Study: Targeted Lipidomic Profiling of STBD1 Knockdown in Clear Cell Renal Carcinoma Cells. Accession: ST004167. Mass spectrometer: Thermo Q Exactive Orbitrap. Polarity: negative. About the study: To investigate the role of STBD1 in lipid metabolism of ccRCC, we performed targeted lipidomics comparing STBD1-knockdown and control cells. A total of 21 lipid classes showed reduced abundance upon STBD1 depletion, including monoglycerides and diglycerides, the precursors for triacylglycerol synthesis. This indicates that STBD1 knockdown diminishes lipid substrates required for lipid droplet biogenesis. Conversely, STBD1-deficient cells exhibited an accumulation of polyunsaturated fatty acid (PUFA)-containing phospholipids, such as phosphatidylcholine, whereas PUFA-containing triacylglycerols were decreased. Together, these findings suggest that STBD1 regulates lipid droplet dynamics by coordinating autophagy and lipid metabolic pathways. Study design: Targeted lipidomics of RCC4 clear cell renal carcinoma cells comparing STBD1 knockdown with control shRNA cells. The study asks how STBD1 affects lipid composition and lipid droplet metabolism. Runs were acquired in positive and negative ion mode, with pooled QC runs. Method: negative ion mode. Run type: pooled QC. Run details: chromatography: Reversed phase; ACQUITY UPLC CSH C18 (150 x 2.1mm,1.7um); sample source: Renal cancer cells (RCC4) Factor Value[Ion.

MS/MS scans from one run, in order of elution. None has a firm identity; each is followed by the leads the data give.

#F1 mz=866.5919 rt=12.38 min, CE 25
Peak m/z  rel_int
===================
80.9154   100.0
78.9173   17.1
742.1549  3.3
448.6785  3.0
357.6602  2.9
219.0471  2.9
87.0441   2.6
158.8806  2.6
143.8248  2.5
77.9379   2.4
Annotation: Ion formula probably C48H85NO10P-. Some main peaks are unassigned, so the spectrum may be mixed.

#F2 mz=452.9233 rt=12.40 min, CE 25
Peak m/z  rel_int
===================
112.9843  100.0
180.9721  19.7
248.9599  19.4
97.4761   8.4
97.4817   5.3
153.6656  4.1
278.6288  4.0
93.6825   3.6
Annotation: Likely inorganic or metal-containing ion. Estimated probability 0.80.

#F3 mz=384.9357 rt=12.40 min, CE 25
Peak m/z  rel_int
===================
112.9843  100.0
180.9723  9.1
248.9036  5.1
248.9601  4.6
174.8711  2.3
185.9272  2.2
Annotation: Likely salt cluster ion: C6O6F9Na2-. Estimated probability 0.96.

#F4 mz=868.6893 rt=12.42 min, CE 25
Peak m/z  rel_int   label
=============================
660.6288  100.0     C43H82NO3-
822.6803  80.6      C49H92NO8-
101.0230  45.5
89.0230   43.6
119.0337  24.9
113.0230  21.4
179.0559  13.3      C6H11O6-
404.3908  12.8      C27H50NO-
80.9149   10.2
161.0452  6.7       C6H9O5-
148.8880  6.6
555.5132  6.1       C38H67O2-
614.7007  6.1
206.0034  5.8
143.0342  5.8       C6H7O4-
Annotation: Tentatively the lipid HexCer 43:2;O2 (C49H93NO8, [M+HCOO]-). Estimated probability 0.58.

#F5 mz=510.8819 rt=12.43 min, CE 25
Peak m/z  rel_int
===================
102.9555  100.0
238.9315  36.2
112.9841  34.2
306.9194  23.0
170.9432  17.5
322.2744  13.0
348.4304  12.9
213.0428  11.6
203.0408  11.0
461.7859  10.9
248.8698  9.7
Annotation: Likely inorganic or metal-containing ion. Estimated probability 0.80.

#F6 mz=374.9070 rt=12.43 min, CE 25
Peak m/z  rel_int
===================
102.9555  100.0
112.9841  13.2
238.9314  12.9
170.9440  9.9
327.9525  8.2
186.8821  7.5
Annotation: Likely salt cluster ion: C5H5O10ClNa5-. Estimated probability 0.97.

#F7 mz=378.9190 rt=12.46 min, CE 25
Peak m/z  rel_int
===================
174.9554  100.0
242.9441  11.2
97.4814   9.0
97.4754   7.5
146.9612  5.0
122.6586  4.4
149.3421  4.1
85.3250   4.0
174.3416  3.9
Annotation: Likely inorganic or metal-containing ion. Estimated probability 0.80.

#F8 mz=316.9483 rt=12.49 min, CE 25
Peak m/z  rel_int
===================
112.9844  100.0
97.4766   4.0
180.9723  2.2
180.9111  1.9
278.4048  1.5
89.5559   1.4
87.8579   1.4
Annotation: Likely inorganic or metal-containing ion. Estimated probability 0.80.

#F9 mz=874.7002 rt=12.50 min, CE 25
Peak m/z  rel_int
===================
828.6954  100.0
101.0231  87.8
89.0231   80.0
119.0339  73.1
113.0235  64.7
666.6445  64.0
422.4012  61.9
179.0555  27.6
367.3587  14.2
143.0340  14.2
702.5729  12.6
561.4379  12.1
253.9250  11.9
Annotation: Ion formula C49H96NO11-; adduct and structure open.

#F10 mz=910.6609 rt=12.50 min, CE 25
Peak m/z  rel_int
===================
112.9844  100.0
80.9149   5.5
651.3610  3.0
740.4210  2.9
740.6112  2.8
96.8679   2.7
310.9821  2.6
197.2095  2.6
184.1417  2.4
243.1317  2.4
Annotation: Ion formula C49H93NNaO12-; adduct and structure open. This ion alone may not settle the call.

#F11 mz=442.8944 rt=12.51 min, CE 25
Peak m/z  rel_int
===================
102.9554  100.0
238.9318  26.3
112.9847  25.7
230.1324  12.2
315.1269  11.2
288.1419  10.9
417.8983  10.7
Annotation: Likely inorganic or metal-containing ion. Estimated probability 0.80.

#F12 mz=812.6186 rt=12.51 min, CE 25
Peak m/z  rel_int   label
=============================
281.2481  100.0     C18H33O2-
267.2333  59.7      C17H31O2-
580.5292  32.5      C36H70NO4-
351.3260  27.8      C23H43O2-
349.3112  17.1      C23H41O2-
812.6295  13.1
283.2651  11.7      C18H35O2-
162.0718  11.6
295.2627  11.4
370.7486  10.3
Annotation: C46H87NO8P-; most likely C46H88NO8P as [M-H]-. No structure assigned. Class: Glycerophospholipids. Estimated probability 0.78.

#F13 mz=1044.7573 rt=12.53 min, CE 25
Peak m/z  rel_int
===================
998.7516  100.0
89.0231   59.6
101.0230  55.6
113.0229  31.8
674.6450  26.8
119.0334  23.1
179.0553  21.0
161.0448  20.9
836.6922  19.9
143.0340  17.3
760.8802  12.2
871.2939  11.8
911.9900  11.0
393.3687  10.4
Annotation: Ion formula C57H106NO15-; adduct and structure open.

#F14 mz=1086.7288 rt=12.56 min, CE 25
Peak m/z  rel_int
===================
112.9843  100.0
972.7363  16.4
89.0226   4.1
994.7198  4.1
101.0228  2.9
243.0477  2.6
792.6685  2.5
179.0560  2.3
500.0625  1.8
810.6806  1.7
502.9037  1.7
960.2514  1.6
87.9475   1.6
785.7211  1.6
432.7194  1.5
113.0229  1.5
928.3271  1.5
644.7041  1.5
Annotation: Ion formula C56H105NNaO17-; adduct and structure open. This ion alone may not settle the call.

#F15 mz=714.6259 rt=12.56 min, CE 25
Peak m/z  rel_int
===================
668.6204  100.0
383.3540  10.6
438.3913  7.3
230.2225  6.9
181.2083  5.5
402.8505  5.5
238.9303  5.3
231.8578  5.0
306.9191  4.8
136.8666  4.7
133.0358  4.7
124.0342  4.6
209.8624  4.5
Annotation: Mass differences fit CH2O2 to 668.6204. Formula candidates: C42H84NO7- 0.86. Under C42H84NO7-: fragment formulas: 668.6204 C41H82NO5-, 383.3540 C24H47O3-. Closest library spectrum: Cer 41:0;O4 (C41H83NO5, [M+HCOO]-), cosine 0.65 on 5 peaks; too weak to name it.
